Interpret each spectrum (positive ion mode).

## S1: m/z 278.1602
55.0547,0.05(C4H7+) 67.0546,0.05(C5H7+) 83.0856,0.08(C6H11+) 86.0965,0.35 97.1013,0.26(C7H13+) 107.0856,0.11(C8H11+) 109.1015,0.05(C8H13+) 125.0963,0.49(C8H13O+) 133.1015,0.05(C10H13+) 135.0807,0.07(C9H11O+) 149.0233,0.05(C8H5O3+) 153.0911,0.06(C9H13O2+) 161.0961,0.08(C11H13O+) 171.1017,0.27(C9H15O3+) 179.1069,0.07(C11H15O2+ (CH9NO4 lost)) 189.1124,0.47(C9H17O4+ (C3H7NO2 lost)) 197.1174,0.11(C11H17O3+ (CH7NO3 lost)) 215.1280,0.05(C11H19O4+ (CH5NO2 lost)) 227.1278,1.00 243.1227,0.11(C12H19O5+ (H2O + NH3 lost)) 245.1384,0.76 261.1333,0.07(C12H21O6+ (NH3 lost))
Result: Tentative composition C12H24NO6+. Eluted at 178 s.

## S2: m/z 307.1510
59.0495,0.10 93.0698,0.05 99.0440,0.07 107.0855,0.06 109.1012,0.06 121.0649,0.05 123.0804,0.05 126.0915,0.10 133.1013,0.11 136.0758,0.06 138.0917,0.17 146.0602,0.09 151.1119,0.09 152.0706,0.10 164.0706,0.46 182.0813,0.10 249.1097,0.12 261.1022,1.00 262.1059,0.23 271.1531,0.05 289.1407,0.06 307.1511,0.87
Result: Tentative composition C15H24NaO5+. A better scan would help confirm this. Eluted at 171 s.

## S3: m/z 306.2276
81.0700,0.14(C6H9+) 93.0698,0.19(C7H9+) 95.0855,0.18(C7H11+) 97.0649,0.15(C6H9O+) 99.0443,0.12(C5H7O2+) 105.0699,0.13(C8H9+) 107.0858,0.12(C8H11+) 109.0647,0.14(C7H9O+) 111.0807,0.11(C7H11O+) 119.0861,0.14(C9H11+) 121.1013,0.12(C9H13+) 124.0760,0.14(C7H10NO+) 135.0811,0.13(C9H11O+) 166.0863,0.24(C9H12NO2+) 180.1021,1.00 181.1054,0.44 183.1384,0.13 211.1336,0.18(C12H19O3+ (C3H13NO2 lost)) 253.1438,0.18 271.1541,0.16 283.0238,0.17 289.1420,0.12
Result: Tentative composition C15H32NO5+. This ion alone may not settle the call. Eluted at 181 s.

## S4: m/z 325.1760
55.0547,0.03 83.0493,0.03 83.0857,0.04 85.0648,0.03 97.0648,0.03 99.0441,0.06(C5H7O2+) 101.0599,0.03 107.0857,0.04 109.0650,0.03 123.0418,0.04 123.0804,0.04 126.0916,0.06(C7H12NO+) 127.1117,0.03 133.1014,0.04(C10H13+) 136.0762,0.09(C8H10NO+) 151.1119,0.03 164.0706,1.00(C9H10NO2+) 165.0742,0.08 181.0239,0.05(C7H5N2O4+) 182.0815,0.69(C9H12NO3+) 183.0849,0.07 208.0973,0.12(C11H14NO3+)
Result: Tentative composition C16H25N2O5+. This ion alone may not settle the call. Eluted at 176 s.

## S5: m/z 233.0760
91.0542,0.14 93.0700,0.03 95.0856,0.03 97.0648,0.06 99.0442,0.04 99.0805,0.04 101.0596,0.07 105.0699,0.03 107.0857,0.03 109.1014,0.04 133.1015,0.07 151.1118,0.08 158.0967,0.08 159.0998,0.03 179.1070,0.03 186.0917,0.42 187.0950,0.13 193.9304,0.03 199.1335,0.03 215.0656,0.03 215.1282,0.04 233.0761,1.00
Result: Fragments with one fitting formula: 158.0967 C11H12N+, 133.1015 C10H13+, 107.0857 C8H11+, 105.0699 C8H9+, 101.0596 C5H9O2+, 99.0442 C5H7O2+, 93.0700 C7H9+, 91.0542 C7H7+. Possible markers: 91.0542 (benzyl or tropylium). Eluted at 183 s.

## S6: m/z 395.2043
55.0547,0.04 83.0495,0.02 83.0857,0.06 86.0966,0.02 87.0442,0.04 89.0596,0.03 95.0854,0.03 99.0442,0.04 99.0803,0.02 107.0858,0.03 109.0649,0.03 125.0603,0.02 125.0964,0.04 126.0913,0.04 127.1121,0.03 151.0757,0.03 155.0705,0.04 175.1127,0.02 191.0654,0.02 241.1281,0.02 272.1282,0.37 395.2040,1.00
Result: The ion is C19H32NaO7+. This ion alone may not settle the call. Eluted at 179 s.

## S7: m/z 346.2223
83.0493,0.05(C5H7O+) 85.0649,0.06(C5H9O+) 95.0493,0.06(C6H7O+) 97.0648,0.06(C6H9O+) 99.0442,0.14(C5H7O2+) 101.0598,0.06(C5H9O2+) 107.0858,0.06(C8H11+) 109.0650,0.06(C7H9O+) 123.0443,0.43(C7H7O2+) 127.0757,0.12(C7H11O2+) 147.0443,0.83(C9H7O2+) 149.0599,0.80(C9H9O2+) 151.1118,0.07(C10H15O+) 153.0912,0.06(C9H13O2+) 165.0547,0.13(C9H9O3+) 211.1337,0.06(C12H19O3+) 253.0860,0.16 277.0857,0.26 293.1748,0.07(C17H25O4+ (2 H2O + NH3 lost)) 295.0966,1.00 311.1855,0.05(C17H27O5+ (H2O + NH3 lost)) 313.1071,0.34
Result: Tentative composition C17H32NO6+. A better scan would help confirm this. Eluted at 178 s.

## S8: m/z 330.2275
71.0493,0.16(C4H7O+) 86.0965,0.18 95.0856,0.19(C7H11+) 99.0441,0.20(C5H7O2+) 107.0856,0.16(C8H11+) 109.0649,0.22(C7H9O+) 121.1015,0.19(C9H13+) 125.0600,0.17(C7H9O2+) 125.0964,0.21(C8H13O+) 127.1119,0.21(C8H15O+) 142.9484,0.17 149.0600,0.32(C9H9O2+) 167.1069,0.23(C10H15O2+) 191.1071,0.15 209.1176,0.73 249.1486,0.23(C15H21O3+ (C2H11NO2 lost)) 251.1642,0.47(C15H23O3+ (C2H9NO2 lost)) 267.1590,1.00(C15H23O4+ (C2H9NO lost)) 268.1624,0.20 277.1801,0.27(C17H25O3+ (2 H2O + NH3 lost)) 295.1900,0.16(C17H27O4+ (H2O + NH3 lost)) 330.2275,0.23(precursor)
Result: Ion C17H32NO5+, likely [M+NH4]+ of C17H28O5; structure open. Eluted at 180 s.
Chance of each structure for C17H28O5 [M+NH4]+: Arteether, CCOC1OC2OC3(C)CCC4C(C)CCC(C1C)C24OO3 (22%); not listed (78%)

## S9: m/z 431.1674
189.0526,0.04 219.0626,0.10(C10H12NaO4+) 234.0862,1.00(C11H15NaO4+•) 235.0894,0.13 243.0310,0.03 261.0420,0.20 262.0450,0.02 431.1675,0.76(precursor)
Result: [M+Na]+ of C21H28O8; best candidate, uncertain: COc1cc(C(O)C(CO)Oc2c(OC)cc(CCCO)cc2OC)ccc1O. Eluted at 182 s.
Chance of each structure for C21H28O8 [M+Na]+: COc1cc(C(O)C(CO)Oc2c(OC)cc(CCCO)cc2OC)ccc1O (66%); COc1cc(C(O)CCO)cc(Oc2c(OC)cc(CCCO)cc2OC)c1O (3%); not listed (31%)

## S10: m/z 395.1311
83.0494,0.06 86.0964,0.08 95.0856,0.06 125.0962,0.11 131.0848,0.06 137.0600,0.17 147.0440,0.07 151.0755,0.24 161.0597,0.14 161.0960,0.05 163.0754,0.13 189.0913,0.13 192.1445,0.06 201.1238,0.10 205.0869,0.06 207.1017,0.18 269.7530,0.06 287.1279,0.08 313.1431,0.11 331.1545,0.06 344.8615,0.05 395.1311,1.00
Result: Fragments with one fitting formula: 125.0962 C8H13O+, 95.0856 C7H11+, 86.0964 C5H12N+, 83.0494 C5H7O+. Possible markers: 86.0964 (leucine or isoleucine immonium). Tentative formulas, best first: C15H27N2O6S2+ 0.10. Eluted at 172 s.

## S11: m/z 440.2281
107.0492,0.03 131.0494,0.05(C9H7O+) 133.0651,0.02 151.0756,0.04 161.0598,0.06(C10H9O2+) 163.0754,0.18(C10H11O2+) 164.0788,0.02 167.0704,1.00(C9H11O3+) 168.0737,0.10 177.0912,0.03 179.0705,0.04 181.0862,0.06(C10H13O3+) 187.0757,0.02 193.0864,0.22(C11H13O3+) 194.0898,0.02 233.1172,0.04 237.1122,0.02 323.1274,0.02 355.1539,0.07(C21H23O5+ (CH11NO3 lost)) 387.1805,0.03 405.1908,0.05(C22H29O7+ (H2O + NH3 lost))
Result: [M+NH4]+ of C22H30O8; best candidate, uncertain: 5,5'-Dimethoxysecoisolariciresinol, COc1cc(CC(CO)C(CO)Cc2cc(OC)c(O)c(OC)c2)cc(OC)c1O. Likely class: Dibenzylbutane lignans. Eluted at 180 s.
Chance of each structure for C22H30O8 [M+NH4]+: 5,5'-Dimethoxysecoisolariciresinol, COc1cc(CC(CO)C(CO)Cc2cc(OC)c(O)c(OC)c2)cc(OC)c1O (54%); not listed (46%)

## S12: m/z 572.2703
107.0493,0.04(C7H7O+) 131.0494,0.04(C9H7O+) 133.0650,0.03 137.0601,0.03 151.0756,0.04 161.0597,0.07(C10H9O2+) 163.0753,0.17(C10H11O2+) 167.0704,1.00(C9H11O3+) 168.0739,0.06 177.0911,0.02 179.0705,0.03 181.0860,0.07(C10H13O3+) 187.0756,0.03 193.0863,0.21(C11H13O3+) 194.0900,0.02 201.0915,0.02 219.1017,0.03 233.1174,0.05(C14H17O3+) 237.1118,0.04 355.1544,0.07 387.1802,0.04 405.1910,0.11(C22H29O7+)
Result: [M+NH4]+ of C27H38O12; a weak lead is Ssioriside, COc1cc(CC(CO)C(COC2OCC(O)C(O)C2O)Cc2cc(OC)c(O)c(OC)c2)cc(OC)c1O or something close to it. Likely class: Lignan glycosides. Eluted at 175 s.
Chance of each structure for C27H38O12 [M+NH4]+: Ssioriside, COc1cc(CC(CO)C(COC2OCC(O)C(O)C2O)Cc2cc(OC)c(O)c(OC)c2)cc(OC)c1O (69%); not listed (31%)

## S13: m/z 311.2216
59.0497,0.08(C3H7O+) 69.0338,0.09(C4H5O+) 71.0494,0.13(C4H7O+) 93.0699,0.12(C7H9+) 95.0856,0.14(C7H11+) 99.0441,0.18(C5H7O2+) 99.0806,0.10(C6H11O+) 100.0757,1.00 101.0599,0.13(C5H9O2+) 101.0792,0.13 105.0701,0.09(C8H9+) 107.0856,0.14(C8H11+) 109.0649,0.11(C7H9O+) 109.1014,0.12(C8H13+) 119.0857,0.11(C9H11+) 123.0807,0.15(C8H11O+) 125.0963,0.52(C8H13O+) 127.1120,0.15(C8H15O+) 135.0806,0.08(C9H11O+) 149.0964,0.10(C10H13O+) 189.1277,0.12 209.1176,0.09(C12H17O3+)
Result: Tentative composition C18H31O4+. Eluted at 172 s.

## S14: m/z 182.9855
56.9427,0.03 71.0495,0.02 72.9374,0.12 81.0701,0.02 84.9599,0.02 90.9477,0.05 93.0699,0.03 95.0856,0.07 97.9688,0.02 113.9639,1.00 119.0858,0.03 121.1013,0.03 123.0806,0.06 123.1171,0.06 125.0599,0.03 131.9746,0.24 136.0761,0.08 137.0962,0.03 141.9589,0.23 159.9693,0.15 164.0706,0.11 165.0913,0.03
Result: Reads as inorganic or metal-containing ion. Eluted at 176 s.

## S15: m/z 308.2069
55.0547,0.21(C4H7+) 71.0858,0.32(C5H11+) 81.0701,0.14(C6H9+) 83.0857,0.35(C6H11+) 95.0493,0.13(C6H7O+) 95.0856,0.22(C7H11+) 96.0445,0.40(C5H6NO+) 99.0442,0.18(C5H7O2+) 99.0804,0.19(C6H11O+) 100.0757,0.91(C5H10NO+) 107.0858,0.13(C8H11+) 109.0651,0.13(C7H9O+) 113.0964,0.15(C7H13O+) 118.0866,0.12(C5H12NO2+) 121.1016,0.12(C9H13+) 123.0809,0.16(C8H11O+) 126.0916,1.00(C7H12NO+) 139.0504,0.30 164.0707,0.24(C9H10NO2+) 166.0863,0.34(C9H12NO2+) 262.1063,0.17 291.1706,0.62
Result: Tentative composition C14H30NO6+. A better scan would help confirm this. Eluted at 175 s.
